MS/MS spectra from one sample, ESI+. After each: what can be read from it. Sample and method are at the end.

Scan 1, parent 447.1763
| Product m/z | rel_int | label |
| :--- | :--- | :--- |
| 122.060 | 0.050 | C7H8NO+ |
| 152.071 | 0.180 | C8H10NO2+ |
| 160.076 | 0.047 | C10H10NO+ |
| 162.055 | 0.171 | C9H8NO2+ |
| 178.086 | 0.118 | C10H12NO2+ |
| 188.071 | 0.061 | C11H10NO2+ |
| 190.086 | 0.059 | C11H12NO2+ |
| 192.066 | 0.085 | C10H10NO3+ |
| 194.082 | 0.045 | C10H12NO3+ |
| 218.082 | 0.025 | C12H12NO3+ |
| 220.098 | 0.059 | C12H14NO3+ |
| 242.104 | 0.044 | C11H16NO5+ |
| 247.108 | 0.026 | C13H15N2O3+ |
| 254.103 | 0.300 | C12H16NO5+ |
| 285.124 | 0.078 | C16H17N2O3+ |
| 302.103 | 0.051 | C16H16NO5+ |
| 399.156 | 0.049 | C21H23N2O6+ loss of CH4O2 |
| 401.174 | 0.106 | C21H25N2O6+ loss of CH2O2 |
| 411.160 | 0.027 | C22H23N2O6+ loss of 2 H2O |
| 419.183 | 0.092 | C21H27N2O7+ loss of CO |
| 429.166 | 0.253 | C22H25N2O7+ loss of H2O |
| 447.177 | 1.000 | C22H27N2O8+ (precursor) |
Result: Best ion formula, uncertain: C22H27N2O8+. RT 2.0 min.

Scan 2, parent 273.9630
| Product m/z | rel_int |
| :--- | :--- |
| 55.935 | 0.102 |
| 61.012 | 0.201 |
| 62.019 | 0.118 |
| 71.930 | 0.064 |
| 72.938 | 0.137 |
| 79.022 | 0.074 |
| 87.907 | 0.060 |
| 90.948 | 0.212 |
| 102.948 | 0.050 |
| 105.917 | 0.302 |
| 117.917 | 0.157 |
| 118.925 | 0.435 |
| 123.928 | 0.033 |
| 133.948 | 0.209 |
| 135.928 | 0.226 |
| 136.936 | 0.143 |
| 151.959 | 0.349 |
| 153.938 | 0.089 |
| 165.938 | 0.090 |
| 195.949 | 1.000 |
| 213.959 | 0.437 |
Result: Likely inorganic or metal-containing ion. RT 2.0 min.

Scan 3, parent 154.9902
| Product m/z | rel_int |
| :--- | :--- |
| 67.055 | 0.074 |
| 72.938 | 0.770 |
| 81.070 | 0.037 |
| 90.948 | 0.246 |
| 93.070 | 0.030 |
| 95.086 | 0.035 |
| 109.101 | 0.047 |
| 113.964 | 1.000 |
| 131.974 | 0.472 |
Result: Likely inorganic or metal-containing ion. RT 2.1 min.

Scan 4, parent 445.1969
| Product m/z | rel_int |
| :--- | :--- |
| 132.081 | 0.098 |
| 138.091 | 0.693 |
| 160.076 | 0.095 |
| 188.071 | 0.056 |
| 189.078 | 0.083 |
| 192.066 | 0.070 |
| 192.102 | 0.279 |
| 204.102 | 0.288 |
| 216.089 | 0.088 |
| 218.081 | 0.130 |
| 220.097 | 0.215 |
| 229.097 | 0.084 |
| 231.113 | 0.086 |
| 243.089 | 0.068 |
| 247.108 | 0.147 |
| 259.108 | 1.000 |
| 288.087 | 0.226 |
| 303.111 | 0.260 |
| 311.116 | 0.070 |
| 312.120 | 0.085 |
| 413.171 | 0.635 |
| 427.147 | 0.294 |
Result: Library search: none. Ranked ion formulas (unconfirmed): C23H29N2O7+ 0.14. Neutral losses: CH4O to 413.171. RT 1.9 min.

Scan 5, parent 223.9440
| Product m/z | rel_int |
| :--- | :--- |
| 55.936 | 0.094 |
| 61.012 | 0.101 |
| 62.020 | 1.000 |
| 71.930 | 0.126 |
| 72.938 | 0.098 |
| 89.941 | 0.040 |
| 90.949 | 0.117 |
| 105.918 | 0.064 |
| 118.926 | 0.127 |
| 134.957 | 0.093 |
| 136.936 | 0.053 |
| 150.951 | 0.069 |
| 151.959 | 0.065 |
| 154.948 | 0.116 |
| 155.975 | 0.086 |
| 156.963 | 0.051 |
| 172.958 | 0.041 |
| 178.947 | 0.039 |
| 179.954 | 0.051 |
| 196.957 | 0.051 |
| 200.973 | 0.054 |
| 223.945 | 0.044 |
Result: Likely inorganic or metal-containing ion. RT 1.8 min.

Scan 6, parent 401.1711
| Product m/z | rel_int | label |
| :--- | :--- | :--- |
| 110.060 | 0.042 | C6H8NO+ |
| 122.060 | 0.043 | C7H8NO+ |
| 136.076 | 0.045 | C8H10NO+ |
| 146.060 | 0.041 | C9H8NO+ |
| 152.035 | 0.043 | C7H6NO3+ |
| 158.060 | 0.072 | C10H8NO+ |
| 160.076 | 0.049 | C10H10NO+ |
| 179.071 | 0.125 | C10H11O3+ |
| 182.081 | 0.061 | C9H12NO3+ |
| 192.066 | 0.101 | C10H10NO3+ |
| 206.081 | 0.109 | C11H12NO3+ |
| 220.097 | 0.075 | C12H14NO3+ |
| 224.091 | 0.162 | C11H14NO4+ |
| 238.107 | 0.303 | C12H16NO4+ |
| 242.102 | 0.108 | C11H16NO5+ |
| 256.119 | 0.054 | C12H18NO5+ |
| 265.110 | 0.040 | C17H15NO2+• |
| 282.112 | 0.066 |  |
| 310.108 | 0.071 | C18H16NO4+ loss of C3H9NO2 |
| 338.139 | 0.066 | C20H20NO4+ loss of CH5NO2 |
| 383.160 | 0.334 | C21H23N2O5+ loss of H2O |
| 401.171 | 1.000 | C21H25N2O6+ (precursor) |
Result: C21H25N2O6+; most likely C21H24N2O6 as [M+H]+. No structure assigned. RT 2.1 min.

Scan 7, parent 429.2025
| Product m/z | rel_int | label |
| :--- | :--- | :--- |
| 97.065 | 0.031 | C6H9O+ |
| 160.076 | 0.019 |  |
| 162.055 | 0.032 | C9H8NO2+ |
| 162.092 | 0.044 | C10H12NO+ |
| 188.071 | 0.045 | C11H10NO2+ |
| 190.086 | 0.185 | C11H12NO2+ |
| 204.102 | 0.034 | C12H14NO2+ |
| 217.097 | 0.042 | C12H13N2O2+ |
| 274.109 | 0.033 | C15H16NO4+ |
| 280.097 | 0.037 | C17H14NO3+ |
| 298.108 | 0.042 | C17H16NO4+ |
| 312.125 | 0.080 | C18H18NO4+ |
| 314.139 | 0.071 | C18H20NO4+ |
| 316.142 | 0.210 | C17H20N2O4+• |
| 351.132 | 0.035 |  |
| 369.104 | 0.023 |  |
| 377.967 | 0.025 |  |
| 379.166 | 0.051 | C22H23N2O4+ loss of CH6O2 |
| 380.173 | 0.038 |  |
| 411.149 | 0.059 |  |
| 412.200 | 0.580 | C23H28N2O5+• |
| 429.207 | 1.000 | C23H29N2O6+ (precursor) |
Result: Best ion formula, uncertain: C23H29N2O6+. RT 2.0 min.

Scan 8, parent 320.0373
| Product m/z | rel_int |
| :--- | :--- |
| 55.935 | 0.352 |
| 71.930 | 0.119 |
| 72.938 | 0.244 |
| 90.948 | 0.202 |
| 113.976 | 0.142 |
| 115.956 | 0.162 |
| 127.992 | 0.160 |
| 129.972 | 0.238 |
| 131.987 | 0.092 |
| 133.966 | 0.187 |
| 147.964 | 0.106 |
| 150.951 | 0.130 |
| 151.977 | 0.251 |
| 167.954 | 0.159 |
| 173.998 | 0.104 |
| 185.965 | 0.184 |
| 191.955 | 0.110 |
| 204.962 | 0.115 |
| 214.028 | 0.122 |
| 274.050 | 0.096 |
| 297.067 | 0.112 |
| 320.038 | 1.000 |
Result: Likely inorganic or metal-containing ion. RT 1.9 min.

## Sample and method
Organism: Tabernaemontana coffeoides
MS platform: Q Exactive
Study design: A toy ecometabolomics dataset of leaf extracts from many tropical plant species, each species sampled once or twice. It was built for a workshop on synthesising plant metabolomics with biodiversity and ecology. There is no treatment contrast.
Sample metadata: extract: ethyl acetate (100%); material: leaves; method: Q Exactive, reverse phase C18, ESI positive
Title: sdiv ecometabolomics toydataset
Repository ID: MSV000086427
